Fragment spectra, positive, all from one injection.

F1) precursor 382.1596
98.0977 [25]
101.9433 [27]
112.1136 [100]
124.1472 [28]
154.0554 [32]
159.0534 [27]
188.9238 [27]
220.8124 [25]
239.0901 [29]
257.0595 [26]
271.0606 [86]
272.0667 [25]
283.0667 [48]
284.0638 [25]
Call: Ion formula probably C20H25NNaO5+. Another ion of the same compound would help confirm this. Some main peaks are unassigned, so the spectrum may be mixed. tR 194 s.

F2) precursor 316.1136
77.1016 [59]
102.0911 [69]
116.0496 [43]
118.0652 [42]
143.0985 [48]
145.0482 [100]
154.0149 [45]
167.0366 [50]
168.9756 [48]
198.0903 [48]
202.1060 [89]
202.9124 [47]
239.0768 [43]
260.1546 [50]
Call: Ion formula probably C19H19NNaS+. Another ion of the same compound would help confirm this. Some main peaks are unassigned, so the spectrum may be mixed. tR 201 s.

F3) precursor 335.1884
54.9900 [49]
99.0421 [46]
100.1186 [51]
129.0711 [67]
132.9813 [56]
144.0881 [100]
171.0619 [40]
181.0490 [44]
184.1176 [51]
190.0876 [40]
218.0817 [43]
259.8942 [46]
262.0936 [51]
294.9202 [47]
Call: Ion formula probably C18H24N4NaO+. Another ion of the same compound would help confirm this. Some main peaks are unassigned, so the spectrum may be mixed. tR 249 s.

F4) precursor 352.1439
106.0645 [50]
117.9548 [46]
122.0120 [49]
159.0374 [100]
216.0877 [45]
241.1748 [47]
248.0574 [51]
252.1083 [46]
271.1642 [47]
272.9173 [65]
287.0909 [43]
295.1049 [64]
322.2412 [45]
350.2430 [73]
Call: Composition C20H24ClNNaO+; not identified further. Another ion of the same compound would help confirm this. Some main peaks are unassigned, so the spectrum may be mixed. tR 265 s.

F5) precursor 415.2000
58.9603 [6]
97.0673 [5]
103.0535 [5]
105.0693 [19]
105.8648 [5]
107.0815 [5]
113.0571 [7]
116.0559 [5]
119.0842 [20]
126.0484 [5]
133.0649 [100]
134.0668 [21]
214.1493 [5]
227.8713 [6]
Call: Ion formula probably C26H27N2O3+. This scan alone may not settle the call. tR 328 s.

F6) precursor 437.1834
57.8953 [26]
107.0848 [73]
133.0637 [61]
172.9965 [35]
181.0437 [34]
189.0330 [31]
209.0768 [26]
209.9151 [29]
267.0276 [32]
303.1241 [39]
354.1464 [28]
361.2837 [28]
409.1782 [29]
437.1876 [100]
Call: Ion formula probably C26H26N2NaO3+. Another ion of the same compound would help confirm this. tR 329 s.

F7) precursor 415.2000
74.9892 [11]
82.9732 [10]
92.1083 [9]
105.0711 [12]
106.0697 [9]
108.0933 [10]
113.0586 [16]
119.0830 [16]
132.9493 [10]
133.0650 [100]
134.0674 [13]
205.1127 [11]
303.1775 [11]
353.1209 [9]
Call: Ion formula probably C26H27N2O3+. This scan alone may not settle the call. tR 330 s.

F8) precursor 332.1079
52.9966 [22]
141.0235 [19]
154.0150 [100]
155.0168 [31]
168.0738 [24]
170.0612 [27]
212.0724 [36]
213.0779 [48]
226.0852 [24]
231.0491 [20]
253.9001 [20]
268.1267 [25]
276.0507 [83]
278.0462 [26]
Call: Ion formula probably C18H19ClNO3+. This scan alone may not settle the call. Some main peaks are unassigned, so the spectrum may be mixed. tR 334 s.

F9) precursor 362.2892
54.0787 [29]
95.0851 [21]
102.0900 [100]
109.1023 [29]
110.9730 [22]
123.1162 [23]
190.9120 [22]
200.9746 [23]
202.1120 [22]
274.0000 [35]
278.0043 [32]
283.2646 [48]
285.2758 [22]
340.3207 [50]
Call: Ion formula probably C19H40NO5+. This scan alone may not settle the call. Some main peaks are unassigned, so the spectrum may be mixed. tR 335 s.

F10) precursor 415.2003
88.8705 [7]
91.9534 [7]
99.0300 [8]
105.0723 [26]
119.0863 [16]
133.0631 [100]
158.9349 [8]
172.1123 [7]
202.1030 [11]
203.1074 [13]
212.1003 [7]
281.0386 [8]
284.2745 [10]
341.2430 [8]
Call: Ion formula probably C26H27N2O3+. This scan alone may not settle the call. tR 337 s.

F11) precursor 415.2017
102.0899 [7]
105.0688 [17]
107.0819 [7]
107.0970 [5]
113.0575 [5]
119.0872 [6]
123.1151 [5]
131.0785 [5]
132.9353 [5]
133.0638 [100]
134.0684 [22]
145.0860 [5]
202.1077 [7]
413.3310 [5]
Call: Ion formula probably C26H27N2O3+. This scan alone may not settle the call. tR 338 s.

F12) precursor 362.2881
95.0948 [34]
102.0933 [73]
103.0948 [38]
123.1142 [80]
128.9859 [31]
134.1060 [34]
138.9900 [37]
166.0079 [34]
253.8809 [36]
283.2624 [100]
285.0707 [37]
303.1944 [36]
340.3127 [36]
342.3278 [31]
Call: Ion formula probably C19H40NO5+. This scan alone may not settle the call. Some main peaks are unassigned, so the spectrum may be mixed. tR 338 s.

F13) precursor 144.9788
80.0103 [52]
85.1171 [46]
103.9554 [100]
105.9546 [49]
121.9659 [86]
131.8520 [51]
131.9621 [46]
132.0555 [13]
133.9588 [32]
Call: Likely inorganic or metal-containing ion. This scan alone may not settle the call. tR 498 s.

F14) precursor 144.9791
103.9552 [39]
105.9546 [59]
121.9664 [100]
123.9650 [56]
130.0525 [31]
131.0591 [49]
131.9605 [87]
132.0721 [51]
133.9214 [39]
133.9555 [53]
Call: Likely inorganic or metal-containing ion. tR 499 s.

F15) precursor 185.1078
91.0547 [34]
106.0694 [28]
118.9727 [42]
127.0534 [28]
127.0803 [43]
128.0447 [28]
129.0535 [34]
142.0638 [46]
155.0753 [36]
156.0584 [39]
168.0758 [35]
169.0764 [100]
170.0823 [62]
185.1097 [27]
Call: Peaks explained: 169.0764 C11H9N2+, 142.0638 C10H8N+, 91.0547 C7H7+. C12H13N2+; most likely C12H12N2 as [M+H]+. No structure assigned. Some main peaks are unassigned, so the spectrum may be mixed. tR 500 s.

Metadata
Acquired on: maXis
Dose: 10 µM
Run type: standard
Extract: methanol
Data set: NIH Pharmacologically Active Library
Accession: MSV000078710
